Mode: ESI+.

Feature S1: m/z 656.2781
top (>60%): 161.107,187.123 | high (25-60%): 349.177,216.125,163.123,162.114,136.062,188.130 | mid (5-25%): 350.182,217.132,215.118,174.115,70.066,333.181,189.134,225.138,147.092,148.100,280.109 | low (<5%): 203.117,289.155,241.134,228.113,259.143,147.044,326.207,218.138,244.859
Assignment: By mass alone: 163.123 C10H15N2+, 161.107 C10H13N2+, 147.092 C9H11N2+, 70.066 C4H8N+. No confident formula. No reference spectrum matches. Observed at 559 s.

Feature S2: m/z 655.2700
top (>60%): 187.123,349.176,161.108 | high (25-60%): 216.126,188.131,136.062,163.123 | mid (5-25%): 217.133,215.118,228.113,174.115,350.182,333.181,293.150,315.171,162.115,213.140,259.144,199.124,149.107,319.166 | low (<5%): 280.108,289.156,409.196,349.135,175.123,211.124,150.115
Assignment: By mass alone: 163.123 C10H15N2+, 161.108 C10H13N2+, 149.107 C9H13N2+. No confident formula. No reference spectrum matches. Observed at 558 s.

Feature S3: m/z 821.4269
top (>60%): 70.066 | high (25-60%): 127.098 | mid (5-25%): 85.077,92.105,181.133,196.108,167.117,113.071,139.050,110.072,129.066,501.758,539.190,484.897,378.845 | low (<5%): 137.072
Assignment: By mass alone: 129.066 C5H9N2O2+, 127.098 C5H11N4+, 113.071 C5H9N2O+, 85.077 C4H9N2+, 70.066 C4H8N+. No confident formula. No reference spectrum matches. Observed at 568 s.

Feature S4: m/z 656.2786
top (>60%): 161.108 [C10H13N2+] | high (25-60%): 187.123 [C12H15N2+] | mid (5-25%): 162.115 [C10H14N2+•],349.176,136.062 [C5H6N5+],216.126 [C11H14N5+],163.123 [C10H15N2+],188.130 [C9H18NO3+],174.116,217.132 | low (<5%): 70.066 [C4H8N+],242.141 [C13H16N5+],148.099,130.096,225.139,350.180,175.123,173.109,268.041,153.946
Assignment: Ion formula probably C29H43KN7O8+. Another ion of the same compound would help confirm this. Observed at 561 s.

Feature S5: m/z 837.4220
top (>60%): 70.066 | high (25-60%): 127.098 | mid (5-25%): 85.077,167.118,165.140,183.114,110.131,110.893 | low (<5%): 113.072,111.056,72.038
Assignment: By mass alone: 165.140 C10H17N2+, 127.098 C5H11N4+, 85.077 C4H9N2+, 70.066 C4H8N+. No confident formula. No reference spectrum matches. Observed at 566 s.

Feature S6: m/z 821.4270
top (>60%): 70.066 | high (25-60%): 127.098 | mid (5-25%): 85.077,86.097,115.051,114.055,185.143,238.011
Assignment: By mass alone: 127.098 C5H11N4+, 115.051 C4H7N2O2+, 114.055 C5H8NO2+, 86.097 C5H12N+, 85.077 C4H9N2+, 70.066 C4H8N+. No confident formula. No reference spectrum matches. Observed at 567 s.

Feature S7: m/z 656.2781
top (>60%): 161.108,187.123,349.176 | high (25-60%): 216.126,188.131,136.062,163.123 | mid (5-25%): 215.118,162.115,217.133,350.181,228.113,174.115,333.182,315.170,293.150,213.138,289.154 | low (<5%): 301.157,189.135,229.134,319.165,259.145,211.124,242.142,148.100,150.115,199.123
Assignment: By mass alone: 163.123 C10H15N2+, 161.108 C10H13N2+. No confident formula. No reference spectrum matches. Observed at 559 s.

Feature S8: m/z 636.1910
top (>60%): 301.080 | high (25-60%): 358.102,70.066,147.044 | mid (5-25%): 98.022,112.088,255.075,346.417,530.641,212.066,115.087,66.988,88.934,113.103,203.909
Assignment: By mass alone: 115.087 C5H11N2O+, 112.088 C5H10N3+, 70.066 C4H8N+. No confident formula. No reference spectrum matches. Observed at 558 s.

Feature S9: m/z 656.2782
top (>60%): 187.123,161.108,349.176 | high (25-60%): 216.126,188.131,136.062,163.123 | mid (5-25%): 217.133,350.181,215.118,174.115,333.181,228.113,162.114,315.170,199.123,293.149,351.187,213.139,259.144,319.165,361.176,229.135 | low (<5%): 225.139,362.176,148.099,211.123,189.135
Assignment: By mass alone: 163.123 C10H15N2+, 161.108 C10H13N2+. No confident formula. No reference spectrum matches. Observed at 557 s.

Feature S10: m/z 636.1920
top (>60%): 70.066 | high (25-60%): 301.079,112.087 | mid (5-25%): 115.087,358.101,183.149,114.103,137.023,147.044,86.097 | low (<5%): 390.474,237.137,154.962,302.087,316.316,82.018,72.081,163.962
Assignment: By mass alone: 115.087 C5H11N2O+, 114.103 C5H12N3+, 112.087 C5H10N3+, 86.097 C5H12N+, 70.066 C4H8N+. No confident formula. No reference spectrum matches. Observed at 564 s.

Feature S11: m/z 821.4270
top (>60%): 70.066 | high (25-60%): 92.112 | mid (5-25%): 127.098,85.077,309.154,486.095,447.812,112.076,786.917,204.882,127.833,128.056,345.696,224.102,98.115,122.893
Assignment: By mass alone: 127.098 C5H11N4+, 112.076 C6H10NO+, 85.077 C4H9N2+, 70.066 C4H8N+. No confident formula. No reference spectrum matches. Observed at 566 s.

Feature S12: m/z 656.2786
top (>60%): 161.108 [C10H13N2+] | high (25-60%): 187.123 [C12H15N2+],162.114 | mid (5-25%): 349.175,136.062 [C5H6N5+],163.123 [C10H15N2+],216.126 [C11H14N5+],148.100 [C9H12N2+•],188.130,242.140,225.139 [C15H17N2+],215.118 [C13H15N2O+],175.123 [C11H15N2+],213.139 [C14H17N2+],174.116,419.733 | low (<5%): 323.680,98.932
Assignment: Ion formula probably C29H43KN7O8+. Another ion of the same compound would help confirm this. Observed at 562 s.

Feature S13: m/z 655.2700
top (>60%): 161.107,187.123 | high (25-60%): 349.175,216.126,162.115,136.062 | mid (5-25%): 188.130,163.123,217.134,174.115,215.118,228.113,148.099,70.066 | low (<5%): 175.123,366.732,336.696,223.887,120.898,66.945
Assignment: By mass alone: 163.123 C10H15N2+, 161.107 C10H13N2+, 136.062 C5H6N5+. No confident formula. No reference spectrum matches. Observed at 561 s.

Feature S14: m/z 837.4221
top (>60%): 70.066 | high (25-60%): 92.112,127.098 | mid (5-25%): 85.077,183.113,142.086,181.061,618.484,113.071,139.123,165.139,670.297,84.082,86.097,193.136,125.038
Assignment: By mass alone: 165.139 C10H17N2+, 139.123 C8H15N2+, 127.098 C5H11N4+, 113.071 C5H9N2O+, 86.097 C5H12N+, 85.077 C4H9N2+, 84.082 C5H10N+, 70.066 C4H8N+. No confident formula. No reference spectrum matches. Observed at 563 s.

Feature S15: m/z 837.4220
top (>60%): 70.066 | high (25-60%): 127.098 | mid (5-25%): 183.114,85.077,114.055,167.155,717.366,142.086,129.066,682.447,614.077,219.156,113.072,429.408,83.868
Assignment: By mass alone: 167.155 C10H19N2+, 129.066 C5H9N2O2+, 127.098 C5H11N4+, 114.055 C5H8NO2+, 113.072 C5H9N2O+, 85.077 C4H9N2+, 70.066 C4H8N+. No confident formula. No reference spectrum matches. Observed at 564 s.

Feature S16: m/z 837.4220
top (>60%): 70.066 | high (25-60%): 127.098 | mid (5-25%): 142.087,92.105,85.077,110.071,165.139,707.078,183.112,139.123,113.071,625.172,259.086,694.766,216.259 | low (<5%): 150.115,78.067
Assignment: By mass alone: 165.139 C10H17N2+, 142.087 C7H12NO2+, 139.123 C8H15N2+, 127.098 C5H11N4+, 113.071 C5H9N2O+, 110.071 C5H8N3+, 85.077 C4H9N2+, 70.066 C4H8N+. No confident formula. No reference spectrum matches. Observed at 568 s.

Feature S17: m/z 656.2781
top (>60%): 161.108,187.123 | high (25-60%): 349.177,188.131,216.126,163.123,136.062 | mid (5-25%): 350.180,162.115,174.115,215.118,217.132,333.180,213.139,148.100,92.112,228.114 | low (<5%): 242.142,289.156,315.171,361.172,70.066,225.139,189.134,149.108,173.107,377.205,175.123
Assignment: By mass alone: 163.123 C10H15N2+, 161.108 C10H13N2+, 136.062 C5H6N5+. No confident formula. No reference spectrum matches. Observed at 559 s.

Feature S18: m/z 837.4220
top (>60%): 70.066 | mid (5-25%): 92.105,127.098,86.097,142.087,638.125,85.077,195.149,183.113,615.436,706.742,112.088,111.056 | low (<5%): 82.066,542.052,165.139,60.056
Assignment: By mass alone: 142.087 C7H12NO2+, 127.098 C5H11N4+, 111.056 C5H7N2O+, 86.097 C5H12N+, 70.066 C4H8N+. No confident formula. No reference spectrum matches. Observed at 566 s.

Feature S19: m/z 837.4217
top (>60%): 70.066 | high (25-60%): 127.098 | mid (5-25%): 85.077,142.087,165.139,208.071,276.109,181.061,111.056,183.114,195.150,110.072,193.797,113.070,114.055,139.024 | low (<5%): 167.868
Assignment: By mass alone: 165.139 C10H17N2+, 142.087 C7H12NO2+, 127.098 C5H11N4+, 114.055 C5H8NO2+, 111.056 C5H7N2O+, 85.077 C4H9N2+, 70.066 C4H8N+. No confident formula. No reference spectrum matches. Observed at 568 s.

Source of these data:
Organism: Theonella swinhoei
MS platform: Q Exactive
Preparation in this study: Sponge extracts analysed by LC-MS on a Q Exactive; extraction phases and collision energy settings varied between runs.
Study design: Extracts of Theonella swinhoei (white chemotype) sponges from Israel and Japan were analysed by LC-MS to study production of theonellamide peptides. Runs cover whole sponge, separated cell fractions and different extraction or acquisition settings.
Title: Theonella swinhoei (white chemotype)
MassIVE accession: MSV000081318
